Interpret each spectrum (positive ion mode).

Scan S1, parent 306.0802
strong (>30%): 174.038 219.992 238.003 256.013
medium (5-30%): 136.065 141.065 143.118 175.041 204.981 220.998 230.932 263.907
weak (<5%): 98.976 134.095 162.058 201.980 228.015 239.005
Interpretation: Ion formula C10H13N5NaO5+; adduct and structure open. Another ion of the same compound would help confirm this. Some main peaks are unassigned, so the spectrum may be mixed. RT = 67 s

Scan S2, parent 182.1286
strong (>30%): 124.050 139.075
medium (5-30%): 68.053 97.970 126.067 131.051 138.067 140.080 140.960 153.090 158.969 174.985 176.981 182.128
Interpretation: Ion formula probably C9H16N3O+. The call may need more than this one scan. RT = 211 s.
Annotated peaks: 124.050: C5H6N3O+; 138.067: C6H8N3O+; 139.075: C6H9N3O+•; 182.128: C9H16N3O+ precursor

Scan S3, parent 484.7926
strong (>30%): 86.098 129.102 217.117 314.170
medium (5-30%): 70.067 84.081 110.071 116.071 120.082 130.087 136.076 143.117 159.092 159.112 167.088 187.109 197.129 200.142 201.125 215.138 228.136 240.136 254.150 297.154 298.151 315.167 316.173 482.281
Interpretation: Small ions: 159.092 C10H11N2+, 136.076 C8H10NO+, 129.102 C6H13N2O+, 116.071 C5H10NO2+, 110.071 C5H8N3+, 84.081 C5H10N+. Often a marker: 136.076 (tyrosine immonium), 110.071 (histidine immonium); isomers are possible. No confident formula. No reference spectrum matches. RT = 219 s

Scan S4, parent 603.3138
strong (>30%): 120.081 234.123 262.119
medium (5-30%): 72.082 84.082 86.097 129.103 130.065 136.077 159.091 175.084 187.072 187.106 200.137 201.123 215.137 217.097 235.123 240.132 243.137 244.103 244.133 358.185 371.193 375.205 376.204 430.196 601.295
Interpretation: Small ions: 159.091 C10H11N2+, 130.065 C9H8N+, 129.103 C6H13N2O+, 120.081 C8H10N+, 86.097 C5H12N+. Often a marker: 130.065 (indole methylene), 120.081 (phenylalanine immonium), 86.097 (leucine or isoleucine immonium); isomers are possible. No confident formula. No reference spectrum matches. RT = 220 s

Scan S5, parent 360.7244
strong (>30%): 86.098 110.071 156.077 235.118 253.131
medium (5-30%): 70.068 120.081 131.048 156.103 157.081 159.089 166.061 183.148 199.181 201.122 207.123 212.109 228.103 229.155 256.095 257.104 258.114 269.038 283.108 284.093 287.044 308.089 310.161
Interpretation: Small ions: 156.077 C6H10N3O2+, 120.081 C8H10N+, 110.071 C5H8N3+. Often a marker: 110.071 (histidine immonium); isomers are possible. No confident formula. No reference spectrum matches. RT = 223 s

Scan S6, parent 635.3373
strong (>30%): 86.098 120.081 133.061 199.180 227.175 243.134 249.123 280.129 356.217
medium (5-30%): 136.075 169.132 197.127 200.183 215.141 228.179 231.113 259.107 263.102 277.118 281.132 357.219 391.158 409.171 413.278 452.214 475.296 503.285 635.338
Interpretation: Ion C30H47N6O9+, likely [M+H]+ of C30H46N6O9; structure open. RT = 228 s.
Annotated peaks: 120.081: C8H10N+; 133.061: C4H9N2O3+; 136.075: C6H8N4+•; 197.127: C8H15N5O+•; 199.180: C11H23N2O+; 215.141: C13H17N3+•; 227.175: C12H23N2O2+; 231.113: C13H15N2O2+; 243.134: C11H19N2O4+; 249.123: C13H17N2O3+; 259.107: C14H15N2O3+; 263.102: C13H15N2O4+; 277.118: C14H17N2O4+; 280.129: C13H18N3O4+; 391.158: C13H23N6O8+; 409.171: C18H25N4O7+; 452.214: C20H30N5O7+; 475.296: C28H37N5O2+•; 503.285: C26H39N4O6+; 635.338: C30H47N6O9+ precursor

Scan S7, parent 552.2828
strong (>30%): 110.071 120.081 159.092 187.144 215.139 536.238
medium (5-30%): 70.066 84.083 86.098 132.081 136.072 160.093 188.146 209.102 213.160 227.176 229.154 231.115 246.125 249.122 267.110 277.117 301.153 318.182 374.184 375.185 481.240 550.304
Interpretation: Small ions: 159.092 C10H11N2+, 132.081 C9H10N+, 120.081 C8H10N+, 110.071 C5H8N3+. Often a marker: 159.092 (tryptophan immonium), 120.081 (phenylalanine immonium), 110.071 (histidine immonium); isomers are possible. No confident formula. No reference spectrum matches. RT = 263 s

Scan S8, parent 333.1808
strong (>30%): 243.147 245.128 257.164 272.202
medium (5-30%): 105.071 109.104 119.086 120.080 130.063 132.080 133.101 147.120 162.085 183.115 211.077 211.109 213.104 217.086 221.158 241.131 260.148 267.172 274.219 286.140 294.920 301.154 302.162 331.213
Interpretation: Ion formula probably C18H25N2O4+. RT = 278 s.
Annotated peaks: 105.071: C8H9+; 119.086: C9H11+; 120.080: C8H10N+; 133.101: C10H13+; 217.086: C13H13O3+; 241.131: C12H19NO4+•; 245.128: C14H17N2O2+; 257.164: C16H21N2O+; 301.154: C17H21N2O3+; 302.162: C17H22N2O3+•

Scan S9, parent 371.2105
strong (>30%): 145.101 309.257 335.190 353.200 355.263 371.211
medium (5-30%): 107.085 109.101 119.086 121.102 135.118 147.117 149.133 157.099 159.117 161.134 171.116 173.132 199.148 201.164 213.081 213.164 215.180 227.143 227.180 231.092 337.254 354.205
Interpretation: Neutral losses: H2O to 353.200, 2 H2O to 335.190. Small ions: 173.132 C13H17+, 159.117 C12H15+, 149.133 C11H17+, 147.117 C11H15+, 145.101 C11H13+, 135.118 C10H15+, 121.102 C9H13+, 119.086 C9H11+, 109.101 C8H13+, 107.085 C8H11+. No confident formula. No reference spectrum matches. RT = 359 s

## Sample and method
Species: Mus musculus
Acquired on: maXis
Preparation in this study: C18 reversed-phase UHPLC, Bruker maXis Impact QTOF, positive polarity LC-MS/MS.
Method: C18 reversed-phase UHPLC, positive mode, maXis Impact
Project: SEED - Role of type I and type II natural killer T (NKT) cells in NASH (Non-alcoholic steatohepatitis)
